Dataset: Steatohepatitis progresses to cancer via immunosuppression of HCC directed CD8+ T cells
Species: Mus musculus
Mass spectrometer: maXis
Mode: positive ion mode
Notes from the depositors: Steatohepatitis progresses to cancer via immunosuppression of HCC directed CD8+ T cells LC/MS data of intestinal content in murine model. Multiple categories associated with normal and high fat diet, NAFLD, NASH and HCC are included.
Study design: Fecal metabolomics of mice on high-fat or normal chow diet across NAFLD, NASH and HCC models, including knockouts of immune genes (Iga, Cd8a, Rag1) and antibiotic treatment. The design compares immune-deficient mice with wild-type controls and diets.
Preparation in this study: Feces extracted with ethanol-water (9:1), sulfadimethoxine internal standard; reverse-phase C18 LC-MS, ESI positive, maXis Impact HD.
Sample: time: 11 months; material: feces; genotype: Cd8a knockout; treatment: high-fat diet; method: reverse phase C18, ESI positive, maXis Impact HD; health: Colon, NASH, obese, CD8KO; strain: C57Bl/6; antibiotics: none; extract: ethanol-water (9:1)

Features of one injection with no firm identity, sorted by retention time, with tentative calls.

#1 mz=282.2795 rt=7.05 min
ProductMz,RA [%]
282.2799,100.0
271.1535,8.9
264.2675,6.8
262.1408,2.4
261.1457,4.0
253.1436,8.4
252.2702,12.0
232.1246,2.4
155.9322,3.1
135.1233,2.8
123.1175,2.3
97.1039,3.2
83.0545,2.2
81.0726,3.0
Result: Composition C18H36NO+; not identified further.

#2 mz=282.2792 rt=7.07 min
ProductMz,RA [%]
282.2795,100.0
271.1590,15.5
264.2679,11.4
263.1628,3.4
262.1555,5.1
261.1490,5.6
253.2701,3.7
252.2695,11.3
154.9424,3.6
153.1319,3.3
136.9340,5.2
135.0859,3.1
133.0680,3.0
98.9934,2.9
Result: Best ion formula, uncertain: C18H36NO+.

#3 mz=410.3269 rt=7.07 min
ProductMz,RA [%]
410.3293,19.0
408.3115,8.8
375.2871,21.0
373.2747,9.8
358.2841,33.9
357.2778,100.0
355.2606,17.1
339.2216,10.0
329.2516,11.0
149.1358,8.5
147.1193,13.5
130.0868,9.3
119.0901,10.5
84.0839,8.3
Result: Composition C24H44NO4+; not identified further.

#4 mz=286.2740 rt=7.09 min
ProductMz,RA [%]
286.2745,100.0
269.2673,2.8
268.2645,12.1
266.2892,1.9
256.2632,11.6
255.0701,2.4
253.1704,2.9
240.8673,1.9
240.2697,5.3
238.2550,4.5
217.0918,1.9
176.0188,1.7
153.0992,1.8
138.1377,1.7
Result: Composition C17H36NO2+; not identified further.

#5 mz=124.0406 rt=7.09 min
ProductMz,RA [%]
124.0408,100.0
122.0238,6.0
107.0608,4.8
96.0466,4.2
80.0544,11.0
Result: Composition C6H6NO2+; not identified further.

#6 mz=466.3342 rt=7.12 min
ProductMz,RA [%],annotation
466.3311,41.2,
464.3546,6.9,
450.3245,4.5,
449.3284,18.2,
448.3232,54.5,
432.3192,5.1,
431.3181,18.0,
430.3142,100.0,C27H44NOS+ loss of 2 H2O
339.2719,9.8,C21H39OS+
321.2577,9.5,C24H33+
311.2585,5.4,C19H35O3+
174.0957,5.9,C8H16NOS+
92.0537,4.7,C3H10NS+
75.0302,7.5,
Result: Composition C27H48NO3S+; not identified further. A better scan would help confirm this.
Candidates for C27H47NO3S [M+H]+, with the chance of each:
- CSCCNC(=O)CCC(C)C1CCC2C3CCC4CC(O)CCC4(C)C3CC(O)C12C (0.11)
- CSCCNC(=O)CCC(C)C1CCC2C3C(O)CC4CC(O)CCC4(C)C3CCC12C (0.08)
- none of these (0.81)

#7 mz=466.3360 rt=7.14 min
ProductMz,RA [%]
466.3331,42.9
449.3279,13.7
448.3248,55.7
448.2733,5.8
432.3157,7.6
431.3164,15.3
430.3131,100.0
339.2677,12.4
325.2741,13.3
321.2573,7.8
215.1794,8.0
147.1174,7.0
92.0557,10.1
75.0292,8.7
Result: Composition C27H48NO3S+; not identified further. A better scan would help confirm this.

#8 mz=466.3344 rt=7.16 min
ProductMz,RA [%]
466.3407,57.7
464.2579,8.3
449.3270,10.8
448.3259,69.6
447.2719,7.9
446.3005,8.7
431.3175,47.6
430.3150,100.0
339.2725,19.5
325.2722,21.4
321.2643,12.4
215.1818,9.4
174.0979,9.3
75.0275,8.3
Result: Mass differences fit H2O to 448.3259, 2 H2O to 430.3150. No formula scored well. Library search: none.

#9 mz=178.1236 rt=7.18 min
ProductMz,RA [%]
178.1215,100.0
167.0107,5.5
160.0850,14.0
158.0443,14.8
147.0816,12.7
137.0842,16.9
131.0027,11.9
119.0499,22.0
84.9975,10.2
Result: Mass differences fit CH5N to 147.0816, C3H9N to 119.0499. No formula scored well. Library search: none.

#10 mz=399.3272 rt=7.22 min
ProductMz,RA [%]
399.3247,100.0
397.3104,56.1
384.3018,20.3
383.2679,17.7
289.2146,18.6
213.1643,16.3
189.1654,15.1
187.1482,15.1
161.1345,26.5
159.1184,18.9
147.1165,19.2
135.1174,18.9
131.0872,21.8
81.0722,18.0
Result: Low-mass fragments fit 159.1184 C12H15+, 135.1174 C10H15+. No formula scored well. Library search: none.

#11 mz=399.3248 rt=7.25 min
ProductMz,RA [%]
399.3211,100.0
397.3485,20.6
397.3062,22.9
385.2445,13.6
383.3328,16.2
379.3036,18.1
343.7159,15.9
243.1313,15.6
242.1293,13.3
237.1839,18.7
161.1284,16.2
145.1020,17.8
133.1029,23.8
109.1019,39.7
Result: Low-mass fragments fit 145.1020 C11H13+, 109.1019 C8H13+. No formula scored well. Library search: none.

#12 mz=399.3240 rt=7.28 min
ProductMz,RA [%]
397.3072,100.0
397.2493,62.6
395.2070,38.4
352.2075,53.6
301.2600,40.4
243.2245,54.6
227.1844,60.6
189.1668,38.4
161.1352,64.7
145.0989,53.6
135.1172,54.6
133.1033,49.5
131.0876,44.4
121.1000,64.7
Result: Best ion formula, uncertain: C27H43O2+. A better scan would help confirm this. Some main peaks are unassigned, so the spectrum may be mixed.

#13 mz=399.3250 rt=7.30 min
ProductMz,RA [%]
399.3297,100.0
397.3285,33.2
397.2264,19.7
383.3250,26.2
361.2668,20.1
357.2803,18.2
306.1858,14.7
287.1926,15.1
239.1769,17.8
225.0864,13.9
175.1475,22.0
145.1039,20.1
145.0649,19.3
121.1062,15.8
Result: Best ion formula, uncertain: C27H43O2+. A better scan would help confirm this. Some main peaks are unassigned, so the spectrum may be mixed.

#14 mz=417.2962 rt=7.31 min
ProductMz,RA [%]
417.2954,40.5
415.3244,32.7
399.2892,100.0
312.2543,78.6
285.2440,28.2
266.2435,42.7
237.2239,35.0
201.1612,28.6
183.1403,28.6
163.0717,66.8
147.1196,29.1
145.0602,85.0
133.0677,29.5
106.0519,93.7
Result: Best ion formula, uncertain: C21H41N2O6+.

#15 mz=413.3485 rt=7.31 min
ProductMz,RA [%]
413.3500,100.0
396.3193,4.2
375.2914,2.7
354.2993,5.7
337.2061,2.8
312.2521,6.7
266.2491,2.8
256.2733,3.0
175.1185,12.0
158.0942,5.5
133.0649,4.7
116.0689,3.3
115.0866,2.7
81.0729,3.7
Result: Composition C22H45N4O3+; not identified further. A better scan would help confirm this.

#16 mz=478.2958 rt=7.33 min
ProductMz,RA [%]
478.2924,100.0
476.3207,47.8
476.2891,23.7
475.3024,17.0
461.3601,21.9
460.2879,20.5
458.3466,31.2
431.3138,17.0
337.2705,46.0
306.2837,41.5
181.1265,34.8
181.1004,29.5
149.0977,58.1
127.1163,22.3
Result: Best ion formula, uncertain: C23H45NO7P+. A better scan would help confirm this.

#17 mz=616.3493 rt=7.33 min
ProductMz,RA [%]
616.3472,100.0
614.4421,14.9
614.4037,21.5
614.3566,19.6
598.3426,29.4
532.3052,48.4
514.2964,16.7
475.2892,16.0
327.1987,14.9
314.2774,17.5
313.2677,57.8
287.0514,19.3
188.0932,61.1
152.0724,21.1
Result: Best ion formula, uncertain: C27H55NO12P+. A better scan would help confirm this.

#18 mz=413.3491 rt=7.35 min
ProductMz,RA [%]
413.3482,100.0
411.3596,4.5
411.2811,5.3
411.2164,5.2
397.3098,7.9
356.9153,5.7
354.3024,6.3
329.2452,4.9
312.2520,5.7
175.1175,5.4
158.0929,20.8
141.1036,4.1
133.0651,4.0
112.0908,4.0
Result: Best ion formula, uncertain: C22H45N4O3+. A better scan would help confirm this.

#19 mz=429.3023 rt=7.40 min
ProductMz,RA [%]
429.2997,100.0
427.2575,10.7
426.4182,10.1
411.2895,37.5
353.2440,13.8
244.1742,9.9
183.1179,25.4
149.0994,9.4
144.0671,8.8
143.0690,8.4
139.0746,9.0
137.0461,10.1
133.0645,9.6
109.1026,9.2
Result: Best ion formula, uncertain: C27H41O4+. A better scan would help confirm this.

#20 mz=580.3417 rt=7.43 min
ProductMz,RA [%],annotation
580.3441,100.0,C30H50N3O6S+ (precursor)
577.4053,9.8,
577.3135,7.7,
451.2972,8.7,C28H39N2O3+
308.0894,21.9,C13H14N3O6+
233.0573,7.7,C11H9N2O4+
179.0477,39.6,
162.0246,19.1,C8H6N2S+•
142.0301,5.5,
135.1168,6.5,C10H15+
121.1009,6.2,C9H13+
109.1103,5.6,
81.0734,10.5,
76.0241,8.0,
Result: Best ion formula, uncertain: C30H50N3O6S+. Likely class: Carboxylic acids and derivatives.
Candidates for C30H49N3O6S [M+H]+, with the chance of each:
- CC(C)=CCCC(C)=CCCC(C)=CCCC(C)=CCNC(CCC(=O)NC(CS)C(=O)NCC(=O)O)C(=O)O (0.38)
- CC(C)=CCCC(C)=CCCC(C)=CCCC(C)=CCSCC(NC(=O)CCC(N)C(=O)O)C(=O)NCC(=O)O (0.20)
- none of these (0.42)

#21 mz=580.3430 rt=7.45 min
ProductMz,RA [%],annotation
580.3416,100.0,C30H50N3O6S+ (precursor)
577.3247,3.5,
451.2964,9.9,C28H39N2O3+
309.0960,4.0,
308.0915,31.1,
233.0603,8.6,
180.0505,3.3,
179.0480,34.4,
162.0233,12.6,C5H8NO3S+
135.1176,4.0,C10H15+
123.1186,3.3,
95.0880,3.6,
81.0710,6.1,C6H9+
76.0231,3.2,
Result: [M+H]+ of C30H49N3O6S; a weak lead is CC(C)=CCCC(C)=CCCC(C)=CCCC(C)=CCSCC(NC(=O)CCC(N)C(=O)O)C(=O)NCC(=O)O or something close to it.
Candidates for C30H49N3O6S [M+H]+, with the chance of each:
- CC(C)=CCCC(C)=CCCC(C)=CCCC(C)=CCSCC(NC(=O)CCC(N)C(=O)O)C(=O)NCC(=O)O (0.63)
- CC(C)=CCCC(C)=CCCC(C)=CCCC(C)=CCNC(CCC(=O)NC(CS)C(=O)NCC(=O)O)C(=O)O (0.09)
- none of these (0.28)

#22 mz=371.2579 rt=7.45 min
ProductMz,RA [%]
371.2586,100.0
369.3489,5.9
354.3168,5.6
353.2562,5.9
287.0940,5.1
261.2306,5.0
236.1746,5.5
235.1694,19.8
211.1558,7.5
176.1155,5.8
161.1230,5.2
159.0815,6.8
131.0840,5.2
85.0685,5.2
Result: Best ion formula, uncertain: C24H35O3+.

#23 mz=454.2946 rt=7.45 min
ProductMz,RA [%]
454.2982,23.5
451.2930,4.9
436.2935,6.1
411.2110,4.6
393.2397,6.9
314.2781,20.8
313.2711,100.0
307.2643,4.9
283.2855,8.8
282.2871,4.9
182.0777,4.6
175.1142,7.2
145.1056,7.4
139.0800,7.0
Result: Composition C21H45NO7P+; not identified further.

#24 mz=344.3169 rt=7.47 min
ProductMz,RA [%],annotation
344.3163,100.0,
326.3092,2.6,
308.2915,1.9,
301.2928,11.5,
300.2894,41.0,C18H38NO2+ loss of C2H4O
283.2799,3.5,
282.2792,18.9,C18H36NO+ loss of C2H6O2
270.2808,4.9,C17H36NO+ loss of C3H6O2
264.2693,3.4,C18H34N+ loss of C2H8O3
254.2819,1.7,
252.2710,2.7,C17H34N+ loss of C3H8O3
183.1511,2.2,
95.0889,2.4,
88.0773,6.9,
Result: Composition C20H42NO3+; not identified further. A better scan would help confirm this.

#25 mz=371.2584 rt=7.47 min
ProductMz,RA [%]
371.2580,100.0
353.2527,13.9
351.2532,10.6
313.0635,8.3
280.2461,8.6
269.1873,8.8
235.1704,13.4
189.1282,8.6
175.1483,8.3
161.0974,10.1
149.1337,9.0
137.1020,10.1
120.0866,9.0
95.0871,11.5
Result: Best ion formula, uncertain: C24H35O3+.

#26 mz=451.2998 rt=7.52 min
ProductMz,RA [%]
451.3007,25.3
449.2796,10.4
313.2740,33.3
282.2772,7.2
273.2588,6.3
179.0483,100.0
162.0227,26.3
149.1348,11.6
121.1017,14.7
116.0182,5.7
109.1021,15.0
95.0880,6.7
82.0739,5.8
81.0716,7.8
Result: Low-mass fragments fit 121.1017 C9H13+, 109.1021 C8H13+. No formula scored well. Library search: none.

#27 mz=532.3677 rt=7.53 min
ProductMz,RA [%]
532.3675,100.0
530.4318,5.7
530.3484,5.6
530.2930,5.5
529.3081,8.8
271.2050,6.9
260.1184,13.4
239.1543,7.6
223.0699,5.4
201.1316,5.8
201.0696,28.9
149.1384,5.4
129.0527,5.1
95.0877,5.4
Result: No formula scored well. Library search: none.

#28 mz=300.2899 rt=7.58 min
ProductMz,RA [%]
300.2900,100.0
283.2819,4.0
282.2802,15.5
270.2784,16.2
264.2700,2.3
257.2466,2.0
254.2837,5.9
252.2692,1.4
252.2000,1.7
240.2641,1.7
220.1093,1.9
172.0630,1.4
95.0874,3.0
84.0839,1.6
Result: Composition C18H38NO2+; not identified further.

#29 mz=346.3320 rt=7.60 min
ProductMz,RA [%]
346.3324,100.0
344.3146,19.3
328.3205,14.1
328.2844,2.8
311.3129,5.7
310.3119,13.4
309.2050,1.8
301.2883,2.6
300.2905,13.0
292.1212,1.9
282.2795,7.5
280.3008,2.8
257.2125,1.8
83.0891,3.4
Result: Best ion formula, uncertain: C20H44NO3+. A better scan would help confirm this.
